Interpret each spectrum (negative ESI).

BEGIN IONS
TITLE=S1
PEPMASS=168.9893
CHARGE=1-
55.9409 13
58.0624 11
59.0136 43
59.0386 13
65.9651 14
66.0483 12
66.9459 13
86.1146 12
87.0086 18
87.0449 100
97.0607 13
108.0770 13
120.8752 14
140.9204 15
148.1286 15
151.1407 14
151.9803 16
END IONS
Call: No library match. No formula scored well. tR 7.3 min. CE 25.

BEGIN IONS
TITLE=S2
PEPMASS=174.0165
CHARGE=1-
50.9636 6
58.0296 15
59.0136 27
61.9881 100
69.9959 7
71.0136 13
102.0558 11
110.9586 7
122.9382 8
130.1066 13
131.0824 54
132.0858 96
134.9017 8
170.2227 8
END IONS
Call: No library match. No formula scored well. tR 7.3 min. CE 25.

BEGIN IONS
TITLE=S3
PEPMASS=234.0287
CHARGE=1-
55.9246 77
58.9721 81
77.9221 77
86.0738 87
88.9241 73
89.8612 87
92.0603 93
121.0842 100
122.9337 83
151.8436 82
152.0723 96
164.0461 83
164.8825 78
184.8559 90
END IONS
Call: Likely inorganic or metal-containing ion. tR 7.3 min. CE 30.

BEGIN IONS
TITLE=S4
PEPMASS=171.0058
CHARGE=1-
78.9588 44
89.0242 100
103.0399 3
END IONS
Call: C3H8O6P-; most likely C3H9O6P as [M-H]-. No structure assigned. tR 7.3 min. CE 25.
Peak formulas, by exact mass: 78.9588: O3P- loss of C3H8O3; 89.0242: C3H5O3- loss of H3O3P
Structure candidates for C3H9O6P [M-H]-, most likely first: Glycerol 3-phosphate, O=P(O)(O)OCC(O)CO, p=0.18; 1,1-dihydroxypropan-2-yl dihydrogen phosphate, CC(OP(=O)(O)O)C(O)O, p=0.11; Glycerol 2-phosphate, O=P(O)(O)OC(CO)CO, p=0.08; 1,2-dihydroxypropyl dihydrogen phosphate, CC(O)C(O)OP(=O)(O)O, p=0.05; 2-hydroperoxypropyl dihydrogen phosphate, CC(COP(=O)(O)O)OO, p=0.04; other, p=0.54

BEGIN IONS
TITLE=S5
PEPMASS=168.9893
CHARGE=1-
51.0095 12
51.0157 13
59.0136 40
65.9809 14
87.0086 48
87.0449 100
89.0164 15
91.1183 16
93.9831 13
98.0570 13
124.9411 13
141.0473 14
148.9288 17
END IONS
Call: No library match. No formula scored well. tR 7.3 min. CE 25.

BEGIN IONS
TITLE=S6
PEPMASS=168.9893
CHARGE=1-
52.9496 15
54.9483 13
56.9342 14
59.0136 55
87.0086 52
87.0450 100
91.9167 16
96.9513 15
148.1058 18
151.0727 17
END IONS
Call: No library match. No formula scored well. tR 7.2 min. CE 25.

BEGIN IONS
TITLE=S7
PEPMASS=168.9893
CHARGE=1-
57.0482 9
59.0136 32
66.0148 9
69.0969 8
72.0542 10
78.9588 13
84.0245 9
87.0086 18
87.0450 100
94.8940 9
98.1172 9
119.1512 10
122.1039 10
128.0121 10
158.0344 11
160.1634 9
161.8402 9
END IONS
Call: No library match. No formula scored well. tR 7.3 min. CE 25.

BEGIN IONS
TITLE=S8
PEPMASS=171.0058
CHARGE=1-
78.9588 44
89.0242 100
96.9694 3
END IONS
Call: C3H8O6P-; most likely C3H9O6P as [M-H]-. No structure assigned. tR 7.3 min. CE 25.
Peak formulas, by exact mass: 78.9588: O3P- loss of C3H8O3; 89.0242: C3H5O3- loss of H3O3P
Structure candidates for C3H9O6P [M-H]-, most likely first: Glycerol 3-phosphate, O=P(O)(O)OCC(O)CO, p=0.18; 1,1-dihydroxypropan-2-yl dihydrogen phosphate, CC(OP(=O)(O)O)C(O)O, p=0.11; Glycerol 2-phosphate, O=P(O)(O)OC(CO)CO, p=0.08; 1,2-dihydroxypropyl dihydrogen phosphate, CC(O)C(O)OP(=O)(O)O, p=0.05; 2-hydroperoxypropyl dihydrogen phosphate, CC(COP(=O)(O)O)OO, p=0.04; other, p=0.54

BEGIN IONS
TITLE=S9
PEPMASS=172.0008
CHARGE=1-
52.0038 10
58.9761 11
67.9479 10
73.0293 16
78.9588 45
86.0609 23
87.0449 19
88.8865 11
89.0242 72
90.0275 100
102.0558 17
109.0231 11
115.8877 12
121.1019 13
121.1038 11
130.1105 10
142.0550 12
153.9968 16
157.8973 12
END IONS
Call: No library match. No formula scored well. tR 7.3 min. CE 25.

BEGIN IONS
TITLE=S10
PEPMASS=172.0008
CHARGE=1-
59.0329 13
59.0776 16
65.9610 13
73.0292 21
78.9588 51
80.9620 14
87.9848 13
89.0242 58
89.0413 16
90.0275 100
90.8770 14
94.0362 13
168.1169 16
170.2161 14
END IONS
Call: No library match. No formula scored well. tR 7.3 min. CE 25.

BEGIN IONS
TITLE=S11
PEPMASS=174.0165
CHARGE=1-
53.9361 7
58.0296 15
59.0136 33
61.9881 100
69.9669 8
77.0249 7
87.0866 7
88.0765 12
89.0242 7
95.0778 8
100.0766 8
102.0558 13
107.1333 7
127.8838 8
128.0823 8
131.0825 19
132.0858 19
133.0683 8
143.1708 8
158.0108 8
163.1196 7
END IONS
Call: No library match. Ranked ion formulas (unconfirmed): C4H4N3O5- 0.13. tR 7.2 min. CE 25.

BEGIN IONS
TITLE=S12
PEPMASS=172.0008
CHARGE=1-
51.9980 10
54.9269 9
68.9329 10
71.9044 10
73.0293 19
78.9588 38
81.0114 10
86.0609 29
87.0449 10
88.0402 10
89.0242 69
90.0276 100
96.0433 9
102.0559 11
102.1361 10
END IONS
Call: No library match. No formula scored well. tR 7.2 min. CE 25.

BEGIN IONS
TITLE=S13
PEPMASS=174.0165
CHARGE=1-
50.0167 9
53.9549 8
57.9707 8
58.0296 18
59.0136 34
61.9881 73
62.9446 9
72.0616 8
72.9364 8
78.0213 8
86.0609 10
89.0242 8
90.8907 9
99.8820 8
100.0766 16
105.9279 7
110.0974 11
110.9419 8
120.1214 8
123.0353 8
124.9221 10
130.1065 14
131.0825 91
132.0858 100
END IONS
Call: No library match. No formula scored well. tR 7.3 min. CE 25.

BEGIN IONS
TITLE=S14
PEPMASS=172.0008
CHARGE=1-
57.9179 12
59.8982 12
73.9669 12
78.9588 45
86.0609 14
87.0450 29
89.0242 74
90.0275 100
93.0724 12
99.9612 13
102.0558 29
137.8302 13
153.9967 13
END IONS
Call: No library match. No formula scored well. tR 7.3 min. CE 25.

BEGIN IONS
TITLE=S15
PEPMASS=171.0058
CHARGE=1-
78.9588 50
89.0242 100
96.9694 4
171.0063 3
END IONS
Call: C3H8O6P-; most likely C3H9O6P as [M-H]-. No structure assigned. tR 7.3 min. CE 25.
Peak formulas, by exact mass: 78.9588: O3P- loss of C3H8O3; 89.0242: C3H5O3- loss of H3O3P; 171.0063: C3H8O6P- precursor
Structure candidates for C3H9O6P [M-H]-, most likely first: Glycerol 3-phosphate, O=P(O)(O)OCC(O)CO, p=0.18; 1,1-dihydroxypropan-2-yl dihydrogen phosphate, CC(OP(=O)(O)O)C(O)O, p=0.11; Glycerol 2-phosphate, O=P(O)(O)OC(CO)CO, p=0.08; 1,2-dihydroxypropyl dihydrogen phosphate, CC(O)C(O)OP(=O)(O)O, p=0.05; 2-hydroperoxypropyl dihydrogen phosphate, CC(COP(=O)(O)O)OO, p=0.04; other, p=0.54

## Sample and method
Source: Mus musculus
Instrument: Thermo Scientific Orbitrap Fusion
Time: 2 days
Treatment: water (control)
Material: liver
Method: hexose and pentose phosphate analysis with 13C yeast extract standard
Genotype: Slc25a13 and Gpd2 double knockout
Sample: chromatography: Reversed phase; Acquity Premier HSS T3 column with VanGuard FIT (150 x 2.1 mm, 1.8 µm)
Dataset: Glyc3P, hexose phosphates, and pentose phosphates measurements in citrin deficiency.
